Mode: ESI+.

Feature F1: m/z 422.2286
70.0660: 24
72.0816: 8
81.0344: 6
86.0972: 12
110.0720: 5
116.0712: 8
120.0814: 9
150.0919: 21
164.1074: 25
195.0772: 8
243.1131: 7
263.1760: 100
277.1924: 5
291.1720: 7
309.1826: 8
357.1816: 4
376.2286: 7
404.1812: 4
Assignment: Fragments with one fitting formula: 164.1074 C10H14NO+, 150.0919 C9H12NO+, 120.0814 C8H10N+, 116.0712 C5H10NO2+, 110.0720 C5H8N3+, 86.0972 C5H12N+, 81.0344 C5H5O+, 72.0816 C4H10N+, 70.0660 C4H8N+. Commonly read as 70.0660 (proline immonium), though other structures fit. Candidate ion formulas, none certain: C21H32N3O6+ (90% of fragment height). Retention 7.9 min.

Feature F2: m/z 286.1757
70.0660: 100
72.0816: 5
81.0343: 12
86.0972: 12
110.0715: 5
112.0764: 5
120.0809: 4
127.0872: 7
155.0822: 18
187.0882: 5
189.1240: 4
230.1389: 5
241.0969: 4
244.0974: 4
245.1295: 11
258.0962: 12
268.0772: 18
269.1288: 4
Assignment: Likely formula C13H23N3O4 ([M+H]+, ion C13H24N3O4+). Confidence 0.83. Retention 7.9 min.
Peaks:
230.1389 = C11H20NO4+
187.0882 = C11H11N2O+
155.0822 = C7H11N2O2+
127.0872 = C6H11N2O+
120.0809 = C8H10N+
112.0764 = C6H10NO+
110.0715 = C5H8N3+
86.0972 = C5H12N+
81.0343 = C5H5O+
72.0816 = C4H10N+
70.0660 = C4H8N+
Possible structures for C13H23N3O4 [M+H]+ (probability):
Pro-Gly-Ile, CCC(C)C(NC(=O)CNC(=O)C1CCCN1)C(=O)O 0.37
Leu-Pro-Gly, CC(C)CC(N)C(=O)N1CCCC1C(=O)NCC(=O)O 0.07
Gly-Pro-Leu, CC(C)CC(NC(=O)C1CCCN1C(=O)CN)C(=O)O 0.06
Gly-Pro-Ile, CCC(C)C(NC(=O)C1CCCN1C(=O)CN)C(=O)O 0.06
Ile-Pro-Gly, CCC(C)C(N)C(=O)N1CCCC1C(=O)NCC(=O)O 0.04
not listed 0.40

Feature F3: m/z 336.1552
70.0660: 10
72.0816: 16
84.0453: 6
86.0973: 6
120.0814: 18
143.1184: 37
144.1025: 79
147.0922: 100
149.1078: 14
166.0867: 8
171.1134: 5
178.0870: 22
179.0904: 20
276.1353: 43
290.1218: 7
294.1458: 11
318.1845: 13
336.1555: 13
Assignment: Mass differences fit C2H2O to 294.1458, C2H4O2 to 276.1353. Candidate ion formulas, none certain: C16H22N3O5+ (90% of fragment height). The first would be C16H21N3O5 as [M+H]+. Assuming C16H22N3O5+: fragment formulas: 294.1458 C14H20N3O4+, 276.1353 C14H18N3O3+, 178.0870 C10H12NO2+, 171.1134 C8H15N2O2+, 166.0867 C9H12NO2+, 149.1078 C9H13N2+, 147.0922 C9H11N2+, 144.1025 C7H14NO2+, 143.1184 C7H15N2O+, 120.0814 C8H10N+, 86.0973 C5H12N+, 84.0453 C4H6NO+, 72.0816 C4H10N+, 70.0660 C4H8N+. Retention 7.9 min.

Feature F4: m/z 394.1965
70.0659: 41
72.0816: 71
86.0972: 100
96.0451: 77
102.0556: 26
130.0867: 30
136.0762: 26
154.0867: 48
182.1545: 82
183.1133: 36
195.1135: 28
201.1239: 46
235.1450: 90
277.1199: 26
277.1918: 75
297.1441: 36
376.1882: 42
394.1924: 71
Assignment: Mass differences fit H2O to 376.1882. Candidate ion formulas, none certain: C19H28N3O6+ (95% of fragment height). The first would be C19H27N3O6 as [M+H]+. Assuming C19H28N3O6+: assigned ions: 376.1882 C19H26N3O5+, 277.1918 C16H25N2O2+, 277.1199 C14H17N2O4+, 235.1450 C13H19N2O2+, 201.1239 C9H17N2O3+, 195.1135 C10H15N2O2+, 183.1133 C9H15N2O2+, 182.1545 C11H20NO+, 154.0867 C8H12NO2+, 136.0762 C8H10NO+, 130.0867 C6H12NO2+, 102.0556 C4H8NO2+, 96.0451 C5H6NO+, 86.0972 C5H12N+, 72.0816 C4H10N+, 70.0659 C4H8N+. Retention 7.9 min.

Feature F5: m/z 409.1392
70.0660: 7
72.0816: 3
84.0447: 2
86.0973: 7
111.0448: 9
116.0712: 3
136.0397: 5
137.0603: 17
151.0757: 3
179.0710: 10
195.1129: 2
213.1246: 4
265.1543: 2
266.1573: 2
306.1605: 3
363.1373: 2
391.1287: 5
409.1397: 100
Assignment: Fragments with one fitting formula: 116.0712 C5H10NO2+, 111.0448 C6H7O2+, 86.0973 C5H12N+, 84.0447 C4H6NO+, 72.0816 C4H10N+, 70.0660 C4H8N+. Commonly read as 86.0973 (leucine or isoleucine immonium), 70.0660 (proline immonium), though other structures fit. Retention 7.9 min.

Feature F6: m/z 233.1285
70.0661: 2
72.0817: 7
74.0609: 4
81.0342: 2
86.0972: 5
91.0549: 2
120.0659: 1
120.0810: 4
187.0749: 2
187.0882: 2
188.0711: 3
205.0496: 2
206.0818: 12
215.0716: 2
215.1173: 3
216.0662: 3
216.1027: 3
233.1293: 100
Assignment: Best ion formula, uncertain: C13H17N2O2+. Confidence 0.83. Retention 7.9 min.
Peaks:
233.1293 = precursor
216.1027 = C13H14NO2+
188.0711 = C11H10NO2+
187.0882 = C11H11N2O+
120.0810 = C8H10N+
91.0549 = C7H7+
86.0972 = C5H12N+
81.0342 = C5H5O+
74.0609 = C3H8NO+
72.0817 = C4H10N+
70.0661 = C4H8N+

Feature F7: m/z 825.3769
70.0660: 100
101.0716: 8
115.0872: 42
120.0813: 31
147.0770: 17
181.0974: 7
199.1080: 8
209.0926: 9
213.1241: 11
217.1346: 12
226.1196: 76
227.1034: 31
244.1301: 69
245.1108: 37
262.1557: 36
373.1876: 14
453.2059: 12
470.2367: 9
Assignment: Fragments with one fitting formula: 147.0770 C5H11N2O3+, 120.0813 C8H10N+, 115.0872 C5H11N2O+, 101.0716 C4H9N2O+, 70.0660 C4H8N+. Commonly read as 120.0813 (phenylalanine immonium), 70.0660 (proline immonium), though other structures fit. Retention 7.9 min.

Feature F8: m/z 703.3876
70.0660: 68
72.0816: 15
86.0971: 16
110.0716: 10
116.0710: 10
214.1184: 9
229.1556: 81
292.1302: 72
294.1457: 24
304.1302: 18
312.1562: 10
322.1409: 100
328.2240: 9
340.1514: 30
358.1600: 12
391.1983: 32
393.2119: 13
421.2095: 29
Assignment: Fragments with one fitting formula: 116.0710 C5H10NO2+, 110.0716 C5H8N3+, 86.0971 C5H12N+, 72.0816 C4H10N+, 70.0660 C4H8N+. Commonly read as 70.0660 (proline immonium), though other structures fit. Retention 7.9 min.

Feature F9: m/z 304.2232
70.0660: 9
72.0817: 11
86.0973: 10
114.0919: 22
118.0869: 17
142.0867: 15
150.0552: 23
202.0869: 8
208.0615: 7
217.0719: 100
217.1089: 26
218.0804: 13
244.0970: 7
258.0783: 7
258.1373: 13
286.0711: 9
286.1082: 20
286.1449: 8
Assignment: Fragments with one fitting formula: 142.0867 C7H12NO2+, 118.0869 C5H12NO2+, 114.0919 C6H12NO+, 86.0973 C5H12N+, 70.0660 C4H8N+. Retention 7.9 min.

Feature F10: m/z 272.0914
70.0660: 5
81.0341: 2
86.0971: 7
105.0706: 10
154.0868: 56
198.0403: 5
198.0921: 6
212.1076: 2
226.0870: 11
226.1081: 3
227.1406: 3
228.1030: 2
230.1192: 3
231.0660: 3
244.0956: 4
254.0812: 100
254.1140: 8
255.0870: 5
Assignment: Likely formula C15H13NO4 ([M+H]+, ion C15H14NO4+). Retention 7.9 min.

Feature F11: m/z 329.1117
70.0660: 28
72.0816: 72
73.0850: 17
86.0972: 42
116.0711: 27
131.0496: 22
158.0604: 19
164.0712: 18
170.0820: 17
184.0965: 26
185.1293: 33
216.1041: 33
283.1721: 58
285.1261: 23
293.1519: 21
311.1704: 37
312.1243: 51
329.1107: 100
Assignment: Fragments with one fitting formula: 170.0820 C8H12NO3+, 116.0711 C5H10NO2+, 86.0972 C5H12N+, 72.0816 C4H10N+, 70.0660 C4H8N+. Commonly read as 86.0972 (leucine or isoleucine immonium), 70.0660 (proline immonium), though other structures fit. Retention 7.9 min.

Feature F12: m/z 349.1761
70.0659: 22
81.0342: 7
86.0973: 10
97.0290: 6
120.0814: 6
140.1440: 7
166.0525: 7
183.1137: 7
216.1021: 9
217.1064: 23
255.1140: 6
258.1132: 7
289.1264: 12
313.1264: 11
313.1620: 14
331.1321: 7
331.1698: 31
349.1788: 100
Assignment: Best ion formula, uncertain: C18H25N2O5+. Another ion of the same compound would help confirm this. Confidence 0.78. Retention 7.9 min.
Peaks:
349.1788 = precursor
258.1132 = C15H16NO3+
255.1140 = C15H15N2O2+
216.1021 = C13H14NO2+
183.1137 = C9H15N2O2+
166.0525 = C11H6N2+•
140.1440 = C9H18N+
120.0814 = C8H10N+
97.0290 = C5H5O2+
86.0973 = C5H12N+
81.0342 = C5H5O+
70.0659 = C4H8N+

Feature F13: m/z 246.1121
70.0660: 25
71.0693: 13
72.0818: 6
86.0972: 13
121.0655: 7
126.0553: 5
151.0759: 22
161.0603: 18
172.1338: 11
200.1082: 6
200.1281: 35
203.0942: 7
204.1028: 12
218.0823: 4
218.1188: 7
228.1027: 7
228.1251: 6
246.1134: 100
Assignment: The ion is C14H16NO3+. Confidence 0.99. Retention 7.9 min.
Peaks:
246.1134 = precursor
228.1027 = C14H14NO2+
218.1188 = C13H16NO2+
218.0823 = C12H12NO3+
204.1028 = C12H14NO2+
203.0942 = C12H13NO2+•
200.1082 = C13H14NO+
161.0603 = C10H9O2+
151.0759 = C9H11O2+
126.0553 = C6H8NO2+
121.0655 = C8H9O+
72.0818 = C4H10N+
70.0660 = C4H8N+

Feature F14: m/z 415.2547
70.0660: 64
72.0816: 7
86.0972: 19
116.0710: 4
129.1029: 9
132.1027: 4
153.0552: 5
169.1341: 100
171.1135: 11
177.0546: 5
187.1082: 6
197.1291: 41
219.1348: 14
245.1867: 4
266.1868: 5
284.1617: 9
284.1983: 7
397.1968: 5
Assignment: Likely formula C19H34N4O6 ([M+H]+, ion C19H35N4O6+). Confidence 0.76. Retention 8.0 min.
Peaks:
284.1983 = C14H26N3O3+
284.1617 = C13H22N3O4+
266.1868 = C14H24N3O2+
245.1867 = C12H25N2O3+
219.1348 = C9H19N2O4+
197.1291 = C10H17N2O2+
187.1082 = C8H15N2O3+
177.0546 = C10H9O3+
171.1135 = C8H15N2O2+
169.1341 = C9H17N2O+
153.0552 = C8H9O3+
129.1029 = C6H13N2O+
86.0972 = C5H12N+
72.0816 = C4H10N+
70.0660 = C4H8N+

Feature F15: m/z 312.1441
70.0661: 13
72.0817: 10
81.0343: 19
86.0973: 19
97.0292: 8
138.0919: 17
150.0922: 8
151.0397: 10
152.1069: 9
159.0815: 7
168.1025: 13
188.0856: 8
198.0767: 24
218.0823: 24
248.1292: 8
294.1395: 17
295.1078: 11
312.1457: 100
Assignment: Likely formula C15H21NO6 ([M+H]+, ion C15H22NO6+). Confidence 0.78. Retention 8.0 min.
Peaks:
312.1457 = precursor
248.1292 = C14H18NO3+
218.0823 = C12H12NO3+
198.0767 = C9H12NO4+
168.1025 = C9H14NO2+
159.0815 = C11H11O+
152.1069 = C9H14NO+
151.0397 = C8H7O3+
150.0922 = C9H12NO+
138.0919 = C8H12NO+
97.0292 = C5H5O2+
86.0973 = C5H12N+
81.0343 = C5H5O+
72.0817 = C4H10N+
70.0661 = C4H8N+

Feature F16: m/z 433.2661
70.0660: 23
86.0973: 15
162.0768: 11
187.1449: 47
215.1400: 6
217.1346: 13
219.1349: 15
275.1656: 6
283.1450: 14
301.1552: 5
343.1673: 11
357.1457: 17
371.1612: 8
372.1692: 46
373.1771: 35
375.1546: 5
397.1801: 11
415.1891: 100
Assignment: Best ion formula, uncertain: C19H37N4O7+. Another ion of the same compound would help confirm this. Some main peaks are unassigned, so the spectrum may be mixed. Retention 8.0 min.

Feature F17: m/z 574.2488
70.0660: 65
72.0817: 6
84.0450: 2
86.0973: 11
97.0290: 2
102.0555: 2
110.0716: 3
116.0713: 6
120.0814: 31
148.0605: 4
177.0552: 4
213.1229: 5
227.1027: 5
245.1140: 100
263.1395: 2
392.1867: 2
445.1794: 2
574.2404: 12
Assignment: Fragments with one fitting formula: 120.0814 C8H10N+, 116.0713 C5H10NO2+, 86.0973 C5H12N+, 72.0817 C4H10N+, 70.0660 C4H8N+. Commonly read as 120.0814 (phenylalanine immonium), 70.0660 (proline immonium), though other structures fit. Retention 8.0 min.

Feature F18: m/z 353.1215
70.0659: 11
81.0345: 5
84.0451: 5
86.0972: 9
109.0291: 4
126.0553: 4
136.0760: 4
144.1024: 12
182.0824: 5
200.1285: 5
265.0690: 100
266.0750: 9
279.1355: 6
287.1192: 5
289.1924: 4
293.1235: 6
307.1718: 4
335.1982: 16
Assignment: Fragments with one fitting formula: 144.1024 C7H14NO2+, 86.0972 C5H12N+, 70.0659 C4H8N+. Retention 8.0 min.

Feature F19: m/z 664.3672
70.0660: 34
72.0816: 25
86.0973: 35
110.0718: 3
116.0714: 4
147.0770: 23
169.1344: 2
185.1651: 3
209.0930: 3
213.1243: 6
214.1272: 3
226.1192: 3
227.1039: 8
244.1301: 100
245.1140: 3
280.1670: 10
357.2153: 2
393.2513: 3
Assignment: Likely formula C31H49N7O9 ([M+H]+, ion C31H50N7O9+). Confidence 0.88. Retention 8.0 min.
Peaks:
280.1670 = C14H22N3O3+
244.1301 = C10H18N3O4+
227.1039 = C10H15N2O4+
213.1243 = C10H17N2O3+
147.0770 = C5H11N2O3+
86.0973 = C5H12N+
72.0816 = C4H10N+
70.0660 = C4H8N+

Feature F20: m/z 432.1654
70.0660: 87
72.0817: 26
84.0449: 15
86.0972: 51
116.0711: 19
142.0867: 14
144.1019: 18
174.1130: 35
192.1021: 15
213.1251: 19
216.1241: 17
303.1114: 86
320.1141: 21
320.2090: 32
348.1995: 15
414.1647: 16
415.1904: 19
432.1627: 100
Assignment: Fragments with one fitting formula: 174.1130 C8H16NO3+, 142.0867 C7H12NO2+, 116.0711 C5H10NO2+, 86.0972 C5H12N+, 84.0449 C4H6NO+, 72.0817 C4H10N+, 70.0660 C4H8N+. Commonly read as 86.0972 (leucine or isoleucine immonium), 84.0449 (glutamate or glutamine fragment), 70.0660 (proline immonium), though other structures fit. Retention 8.0 min.

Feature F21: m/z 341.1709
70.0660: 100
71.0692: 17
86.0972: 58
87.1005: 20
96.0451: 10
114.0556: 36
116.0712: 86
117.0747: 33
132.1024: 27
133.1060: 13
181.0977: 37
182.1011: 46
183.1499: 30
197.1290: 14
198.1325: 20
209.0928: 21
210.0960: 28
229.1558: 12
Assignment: Likely formula C16H24N2O6 ([M+H]+, ion C16H25N2O6+). Confidence 0.77. Retention 8.0 min.
Peaks:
229.1558 = C11H21N2O3+
209.0928 = C10H13N2O3+
197.1290 = C10H17N2O2+
183.1499 = C10H19N2O+
181.0977 = C9H13N2O2+
132.1024 = C6H14NO2+
116.0712 = C5H10NO2+
114.0556 = C5H8NO2+
96.0451 = C5H6NO+
86.0972 = C5H12N+
70.0660 = C4H8N+

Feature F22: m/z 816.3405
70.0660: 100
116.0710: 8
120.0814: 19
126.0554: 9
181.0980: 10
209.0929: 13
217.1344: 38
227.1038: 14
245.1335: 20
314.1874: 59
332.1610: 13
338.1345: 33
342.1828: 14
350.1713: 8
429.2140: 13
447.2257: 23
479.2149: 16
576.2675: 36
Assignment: Fragments with one fitting formula: 126.0554 C6H8NO2+, 120.0814 C8H10N+, 116.0710 C5H10NO2+, 70.0660 C4H8N+. Commonly read as 120.0814 (phenylalanine immonium), 70.0660 (proline immonium), though other structures fit. Retention 8.0 min.

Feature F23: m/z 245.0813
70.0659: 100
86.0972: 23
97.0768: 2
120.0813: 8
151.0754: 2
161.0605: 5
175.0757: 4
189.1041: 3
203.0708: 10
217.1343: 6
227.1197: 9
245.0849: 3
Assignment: Mass differences fit C2H2O to 203.0708. Fragments with one fitting formula: 86.0972 C5H12N+, 70.0659 C4H8N+. Commonly read as 86.0972 (leucine or isoleucine immonium), 70.0659 (proline immonium), though other structures fit. Retention 8.0 min.

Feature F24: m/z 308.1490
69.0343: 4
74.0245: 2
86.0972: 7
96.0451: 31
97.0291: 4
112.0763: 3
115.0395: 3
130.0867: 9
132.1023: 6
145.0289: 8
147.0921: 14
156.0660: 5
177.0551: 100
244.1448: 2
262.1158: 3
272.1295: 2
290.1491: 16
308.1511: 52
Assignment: Likely formula C16H21NO5 ([M+H]+, ion C16H22NO5+). Confidence 0.89. Retention 8.0 min.
Peaks:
308.1511 = precursor
177.0551 = C10H9O3+
156.0660 = C7H10NO3+
145.0289 = C9H5O2+
132.1023 = C6H14NO2+
130.0867 = C6H12NO2+
97.0291 = C5H5O2+
96.0451 = C5H6NO+
86.0972 = C5H12N+

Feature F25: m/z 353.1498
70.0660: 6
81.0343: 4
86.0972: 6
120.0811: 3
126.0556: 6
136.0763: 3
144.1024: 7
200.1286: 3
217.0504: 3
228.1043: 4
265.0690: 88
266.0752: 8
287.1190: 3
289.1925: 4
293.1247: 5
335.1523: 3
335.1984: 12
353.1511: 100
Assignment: Fragments with one fitting formula: 144.1024 C7H14NO2+, 126.0556 C6H8NO2+, 86.0972 C5H12N+, 70.0660 C4H8N+. Retention 8.0 min.

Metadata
Source given for the study: cereal vinegar sediment (food)
Mass spectrometer: Q Exactive HF-X
Material: cereal vinegar sediment
Extract: 80% methanol
Method: positive mode, HSS T3, Q Exactive HF-X
Study: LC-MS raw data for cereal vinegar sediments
